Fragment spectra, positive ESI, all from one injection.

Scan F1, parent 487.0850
(335.0362 100)(C13H12NaO9+ (C8H8O3 lost)) (487.0845 35)(C21H20NaO12+ (precursor)) (317.0257 21)(C13H10NaO8+ (C8H10O4 lost)) (336.0421 13) (195.0865 6)
(289.0305 6)(C12H10NaO7+ (C9H10O5 lost)) (315.1078 4)
Annotation: Tentative composition C21H20NaO12+. RT 0.6 min.

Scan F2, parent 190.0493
(162.0547 100)(C9H8NO2+ (CO lost)) (144.0441 31)(C9H6NO+ (CH2O2 lost)) (116.0497 20)(C8H6N+ (C2H2O3 lost)) (89.0395 8) (163.0575 4)
Annotation: Likely Kynurenic acid, O=C(O)c1cc(=O)c2ccccc2[nH]1 (C10H7NO3, [M+H]+). RT 1.3 min.
Chance of each structure for C10H7NO3 [M+H]+: Kynurenic acid, O=C(O)c1cc(=O)c2ccccc2[nH]1 (79%); 8-hydroxy-2-quinolinecarboxylic acid, O=C(O)c1ccc2cccc(O)c2n1 (5%); something else (16%)

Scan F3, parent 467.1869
(467.1879 100)(C21H32NaO10+ (precursor)) (153.0181 13)(C7H5O4+) (123.0415 10)(C5H8NaO2+) (231.0604 10) (259.0580 9)(C12H12NaO5+)
(339.1164 8) (287.0549 7) (449.1727 6) (305.0644 5) (287.1260 5)(C15H20NaO4+ (C6H12O6 lost))
Annotation: Ion C21H32NaO10+, likely [M+Na]+ of C21H32O10; structure open. A better scan would help confirm this. RT 1.9 min.

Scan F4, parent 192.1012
(138.0664 100)(C8H10O2+•) (192.1013 48)(C11H14NO2+ (precursor)) (150.0906 33)(C9H12NO+ (C2H2O lost)) (110.0712 19) (134.0586 15)
(123.0425 14) (181.0731 12) (108.0804 9)(C7H10N+ (C4H4O2 lost)) (135.0431 7)(C8H7O2+ (C3H7N lost)) (83.0607 6)
(164.0713 6) (106.0653 5)(C7H8N+ (C4H6O2 lost)) (107.0746 5) (139.0662 4) (107.0482 4)
(151.0928 3) (136.0747 3) (120.0780 3)
Annotation: Ion formula C11H14NO2+; adduct and structure open. A better scan would help confirm this. RT 2.7 min.

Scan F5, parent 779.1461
(153.0178 100)(C7H5O4+) (139.0384 34)(C7H7O3+) (287.0534 15)(C15H11O6+) (573.1035 10)(C30H21O12+) (286.0469 10)(C15H10O6+•)
(591.1092 9)(C30H23O13+ (C7H8O6 lost)) (305.0613 7) (151.0371 7) (555.0936 6) (154.0212 6)
(163.0379 6)(C9H7O3+) (140.0423 5) (511.0975 5) (258.0492 5) (545.1110 5)
(556.0973 4) (423.0773 4) (592.1179 4) (303.0477 3) (259.0570 3)
(409.0864 3) (529.1146 3) (563.1176 3) (435.0772 3) (391.0800 3)
(395.0768 3) (143.0333 3) (288.0580 3)
Annotation: Ion C37H31O19+, likely [M+H]+ of C37H30O19; structure open. RT 2.8 min.
Chance of each structure for C37H30O19 [M+H]+: O=C(OC1Cc2c(O)cc(O)cc2OC1C1=CC(=O)C2(O)Oc3c(O)c(O)cc(C4Oc5cc(O)cc(O)c5CC4O)c3C1C2(O)O)c1cc(O)c(O)c(O)c1 (6%); O=C(OC1Cc2c(O)cc(O)cc2OC1c1cc(O)c(O)c2c1C1C(C3Oc4cc(O)cc(O)c4CC3O)=CC(=O)C(O)(O2)C1(O)O)c1cc(O)c(O)c(O)c1 (5%); something else (89%)

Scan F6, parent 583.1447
(139.0385 100)(C7H7O3+) (163.0389 15)(C9H7O3+) (415.1029 12)(C21H19O9+ (C8H8O4 lost)) (165.0539 8)(C9H9O3+) (140.0414 8)
(245.0421 8) (181.0503 8) (397.0909 7)(C21H17O8+ (C8H10O5 lost)) (205.0500 7)(C11H9O4+) (217.0497 7)(C12H9O4+)
(395.0753 6)(C21H15O8+ (C8H12O5 lost)) (343.0809 5)(C18H15O7+) (367.0792 5)(C20H15O7+) (127.0379 5)(C6H7O3+) (413.0888 5)
(257.0438 5)(C14H9O5+) (227.0338 4)(C13H7O4+) (151.0399 4) (351.0900 4)(C13H19O11+) (379.0830 4)
(233.0447 4) (189.0535 4) (247.0583 4) (325.0690 4) (219.0660 4)
(271.0571 3) (177.0545 3) (259.0611 3)
Annotation: Ion C29H27O13+, likely [M+H]+ of C29H26O13; structure open. RT 3.0 min.

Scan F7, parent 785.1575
(485.0705 100)(C23H17O12+) (301.0341 67)(C15H9O7+) (605.0919 37)(C30H21O14+ (C6H12O6 lost)) (455.0612 35)(C22H15O11+) (486.0761 33)
(139.0389 31)(C7H7O3+) (163.0383 29)(C9H7O3+) (606.0961 20)(C30H22O14+•) (153.0188 17) (467.0603 15)(C23H15O11+)
(437.0512 14)(C22H13O10+) (443.0605 13)(C21H15O11+) (289.0688 11)(C15H13O6+) (623.0963 10) (449.0470 10)(C23H13O10+)
(302.0374 9) (456.0640 9) (421.0576 6) (427.0612 6) (205.0479 6)(C11H9O4+)
(783.1157 5) (262.0468 5) (303.0504 5)(C15H11O7+) (319.0473 5) (277.0322 4)(C13H9O7+)
(487.0781 4) (479.0664 4) (247.0571 4)
Annotation: Ion C36H33O20+, likely [M+H]+ of C36H32O20; structure open. RT 3.3 min.
Chance of each structure for C36H32O20 [M+H]+: Desgalloyl theaflavonin, O=c1c(OC2OC(CO)C(O)C(O)C2O)c(-c2cc(O)c(O)c(O)c2-c2c(C3Oc4cc(O)cc(O)c4CC3O)cc(O)c(O)c2O)oc2cc(O)cc(O)c12 (34%); something else (66%)

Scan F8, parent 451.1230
(121.0280 100)(C7H5O2+) (195.0283 49)(C9H7O5+) (219.0279 37)(C11H7O5+) (163.0382 35)(C9H7O3+) (261.0379 26)(C13H9O6+ (C8H14O5 lost))
(165.0188 23) (249.0402 21) (153.0167 21) (279.0496 18)(C13H11O7+ (C8H12O4 lost)) (205.0475 18)
(177.0170 18)(C9H5O4+) (297.0609 14)(C13H13O8+ (C8H10O3 lost)) (151.0384 13)(C8H7O3+) (313.0698 12)(C17H13O6+ (C4H10O5 lost)) (283.0599 11)(C16H11O5+ (C5H12O6 lost))
(193.0491 10)(C10H9O4+) (231.0225 9) (191.0315 9) (367.0827 8) (139.0403 8)
(232.0293 6) (295.0629 6) (122.0333 5) (123.0436 5)(C7H7O2+) (253.0690 5)(C12H13O6+ (C9H10O5 lost))
(206.0520 5) (217.0535 5) (196.0301 5)
Annotation: [M+H]+ of C21H22O11; best candidate, uncertain: 6C-glucosyl-2-hydroxynaringenin, O=C(CC(=O)c1c(O)cc(O)c(C2OC(CO)C(O)C(O)C2O)c1O)c1ccc(O)cc1. RT 3.3 min.
Chance of each structure for C21H22O11 [M+H]+: 6C-glucosyl-2-hydroxynaringenin, O=C(CC(=O)c1c(O)cc(O)c(C2OC(CO)C(O)C(O)C2O)c1O)c1ccc(O)cc1 (56%); O=C1CC(O)(c2ccc(O)cc2)Oc2c1c(O)cc(O)c2C1OC(CO)C(O)C(O)C1O (5%); something else (39%)

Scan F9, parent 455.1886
(239.0877 100)(C10H16NaO5+) (139.0390 21)(C7H7O3+) (240.0919 12) (153.0183 12)(C7H5O4+) (289.0735 3)
(151.0374 2)
Annotation: Tentative composition C20H32NaO10+. RT 3.5 min.

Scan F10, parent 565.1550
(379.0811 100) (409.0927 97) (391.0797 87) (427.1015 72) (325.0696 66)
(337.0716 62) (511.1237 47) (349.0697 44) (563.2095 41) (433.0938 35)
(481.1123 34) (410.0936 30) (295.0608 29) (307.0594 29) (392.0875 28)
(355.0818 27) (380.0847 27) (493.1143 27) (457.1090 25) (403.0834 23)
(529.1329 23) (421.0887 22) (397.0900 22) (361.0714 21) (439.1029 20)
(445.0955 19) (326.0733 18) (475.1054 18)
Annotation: Ion formula C26H29O14+; adduct and structure open. RT 3.6 min.

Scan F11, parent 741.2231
(303.0494 100)(C15H11O7+) (287.0545 84)(C15H11O6+) (441.0820 31)(C22H17O10+) (139.0402 20) (315.0459 14)
(288.0555 12) (304.0510 11) (273.0763 11)(C15H13O5+) (153.0197 9) (163.0386 9)(C9H7O3+)
(455.0570 9) (123.0433 7)(C7H7O2+) (275.0180 6)(C13H7O7+) (413.0450 5) (423.0710 5)
(453.0793 5)
Annotation: [M+H]+ of C33H40O19; probably Kaempferol-3-Glucoside-2''-Rhamnoside-7-Rhamnoside, CC1OC(Oc2cc(O)c3c(=O)c(OC4OC(CO)C(O)C(O)C4OC4OC(C)C(O)C(O)C4O)c(-c4ccc(O)cc4)oc3c2)C(O)C(O)C1O or a near isomer. RT 3.9 min.

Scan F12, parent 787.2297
(317.0663 100)(C16H13O7+) (318.0689 17) (139.0383 10)(C7H7O3+) (177.0552 10)(C10H9O3+) (153.0186 8)(C7H5O4+)
(145.0493 4)(C6H9O4+) (299.0581 4) (301.0697 4) (151.0381 3) (785.1367 3)
(125.0211 3) (195.0862 3)
Annotation: [M+H]+ of C34H42O21; a weak lead is COc1cc(-c2oc3cc(OC4OC(COC5OC(C)C(O)C(O)C5O)C(O)C(O)C4O)cc(O)c3c(=O)c2OC2OC(CO)C(O)C(O)C2O)ccc1O or something close to it. RT 3.9 min.

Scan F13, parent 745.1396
(287.0546 100)(C15H11O6+) (303.0492 70)(C15H11O7+) (288.0579 55) (139.0394 15)(C7H7O3+) (441.0848 15)
(304.0529 11) (153.0171 10)(C7H5O4+) (315.0515 10) (289.0616 8) (273.0732 8)
(123.0444 6)(C7H7O2+) (163.0382 5)(C9H7O3+) (442.0855 5) (275.0180 4) (163.0632 4)
(455.0624 4) (85.0294 3) (423.0680 3) (127.0389 3) (575.1156 2)
(275.0534 2) (333.0573 2) (450.1104 2) (305.0554 2)
Annotation: Ion C37H29O17+, likely [M+H]+ of C37H28O17; structure open. RT 3.9 min.

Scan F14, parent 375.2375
(177.1633 100)(C13H21+ (C6H14O7 lost)) (121.1007 35)(C9H13+) (195.1743 24)(C13H23O+ (C6H12O6 lost)) (107.0860 18)(C8H11+) (178.1661 13)
(135.1154 11) (213.1851 10)(C13H25O2+ (C6H10O5 lost)) (137.1321 9)(C10H17+) (99.0805 7)(C6H11O+) (95.0864 6)
(149.1309 6) (111.0805 6)(C7H11O+) (125.0941 5) (139.1127 3) (125.1295 3)
(109.1024 3)
Annotation: [M+H]+ of C19H34O7; a weak lead is Tsangane L 3-glucoside, CC1=C(CCC(C)O)C(C)(C)CC(OC2OC(CO)C(O)C(O)C2O)C1 or something close to it. RT 3.9 min.
Chance of each structure for C19H34O7 [M+H]+: Tsangane L 3-glucoside, CC1=C(CCC(C)O)C(C)(C)CC(OC2OC(CO)C(O)C(O)C2O)C1 (34%); CC1=C(CCC(C)OC2OC(CO)C(O)C(O)C2O)C(C)(C)CC(O)C1 (12%); something else (54%)

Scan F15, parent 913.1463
(333.0601 100)(C16H13O8+) (153.0178 95)(C7H5O4+) (163.0387 64)(C9H7O3+) (181.0495 41)(C9H9O4+) (139.0388 34)(C7H7O3+)
(334.0628 22) (261.0387 12)(C13H9O6+) (301.0722 10) (164.0430 7) (435.0685 7)(C23H15O9+)
(151.0371 5) (319.0807 5)(C16H15O7+) (154.0220 5) (335.0652 4) (411.0708 4)
(182.0542 4) (289.0659 4) (140.0416 3) (423.0709 3) (573.1079 2)
Annotation: Tentative composition C44H33O22+. RT 4.0 min.
Chance of each structure for C44H32O22 [M+H]+: O=C1C(O)=CC2(C3Oc4cc(O)cc(O)c4CC3OC(=O)c3cc(O)c(O)c(O)c3)C(=C1O)C(=O)C1(O)C(=O)C=C(C3Oc4cc(O)cc(O)c4CC3OC(=O)c3cc(O)c(O)c(O)c3)C12 (21%); O=C1OC2Cc3c(O)cc(O)c(c3OC2c2cc(O)c(O)c(O)c2)C2c3c(O)cc(O)cc3OC(c3cc(O)c(O)c(O)c3Oc3cc1cc(O)c3O)C2OC(=O)c1cc(O)c(O)c(O)c1 (9%); O=C(OC1Cc2c(O)cc3c(c2OC1c1cc(O)c(O)c(O)c1)C1c2c(O)cc(O)cc2OC(c2cc(O)c(O)c(O)c2)(O3)C1OC(=O)c1cc(O)c(O)c(O)c1)c1cc(O)c(O)c(O)c1 (8%); O=C(OC1Cc2c(O)cc(O)cc2OC1C1=CC(=O)C2(O)C(=O)c3c(C4Oc5cc(O)cc(O)c5CC4OC(=O)c4cc(O)c(O)c(O)c4)cc(O)c(O)c3OC12)c1cc(O)c(O)c(O)c1 (6%); something else (56%)

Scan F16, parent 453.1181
(139.0387 100)(C7H7O3+) (289.0716 22) (147.0439 21)(C9H7O2+) (151.0386 10)(C8H7O3+) (123.0423 10)
(163.0399 9) (288.0611 9) (287.0521 9) (153.0188 8)(C7H5O4+) (167.0319 5)
(140.0407 4) (148.0442 3) (119.0514 3) (271.0565 2)
Annotation: [M+H]+ of C24H20O9; a weak lead is Epigallocatechin 3-O-p-coumarate, O=C(C=Cc1ccc(O)cc1)OC1Cc2c(O)cc(O)cc2OC1c1cc(O)c(O)c(O)c1 or something close to it. RT 4.0 min.
Chance of each structure for C24H20O9 [M+H]+: Epigallocatechin 3-O-p-coumarate, O=C(C=Cc1ccc(O)cc1)OC1Cc2c(O)cc(O)cc2OC1c1cc(O)c(O)c(O)c1 (38%); something else (62%)

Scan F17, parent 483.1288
(139.0388 100)(C7H7O3+) (147.0453 17) (289.0680 15) (177.0536 14)(C10H9O3+) (163.0388 13)(C9H7O3+)
(140.0406 9) (318.0674 9) (151.0365 9) (145.0273 6)(C9H5O2+) (317.0674 5)
(153.0165 4) (179.0676 3) (164.0419 3) (319.0780 3) (149.0584 3)
Annotation: [M+H]+ of C25H22O10; a weak lead is Epigallocatechin-3-O-ferulate, COc1cc(C=CC(=O)OC2Cc3c(O)cc(O)cc3OC2c2cc(O)c(O)c(O)c2)ccc1O or something close to it. RT 4.2 min.
Chance of each structure for C25H22O10 [M+H]+: Epigallocatechin-3-O-ferulate, COc1cc(C=CC(=O)OC2Cc3c(O)cc(O)cc3OC2c2cc(O)c(O)c(O)c2)ccc1O (36%); something else (64%)

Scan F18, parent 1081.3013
(309.0987 100) (147.0430 90)(C9H7O2+) (291.0879 47) (303.0496 44)(C15H11O7+) (145.0498 26)(C6H9O4+)
(310.0990 23)(C22H14O2+•) (148.0471 13) (129.0533 12)(C6H9O3+) (231.0612 11) (292.0950 10)
(455.1476 9)(C28H23O6+) (127.0387 8)(C6H7O3+) (153.0192 7) (139.0377 7)(C7H7O3+) (304.0526 7)
(273.0786 7) (163.0392 7)(C9H7O3+) (85.0282 6)(C4H5O2+) (119.0468 6) (165.0525 6)
(179.0527 5)
Annotation: Ion formula C48H57O28+; adduct and structure open. Likely class: Flavonoids. RT 4.2 min.

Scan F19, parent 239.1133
(211.0819 100)(C8H11N4O3+ (C2H4 lost)) (196.0590 58)(C7H8N4O3+•) (154.0603 25)(C6H8N3O2+ (C4H7NO lost)) (126.0657 19)(C5H8N3O+ (C5H7NO2 lost)) (139.0374 12)(C5H5N3O2+•)
(212.0859 8) (153.0517 8) (152.0664 5) (183.0856 4) (210.0708 4)
(167.0923 4) (125.0556 3) (197.0589 3) (151.0620 3) (124.0874 3)
(111.0418 3) (142.0613 2) (239.1163 2)
Annotation: [M+H]+ of C10H14N4O3; best candidate, uncertain: 8-Ethoxycaffeine, CCOc1nc2c(c(=O)n(C)c(=O)n2C)n1C. RT 4.3 min.
Chance of each structure for C10H14N4O3 [M+H]+: 8-Ethoxycaffeine, CCOc1nc2c(c(=O)n(C)c(=O)n2C)n1C (69%); something else (31%)

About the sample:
Source given for the study: food metagenome
MS platform: maXis
Method: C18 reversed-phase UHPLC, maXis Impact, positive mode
Extract: ethanol
Material: Black tea
Title: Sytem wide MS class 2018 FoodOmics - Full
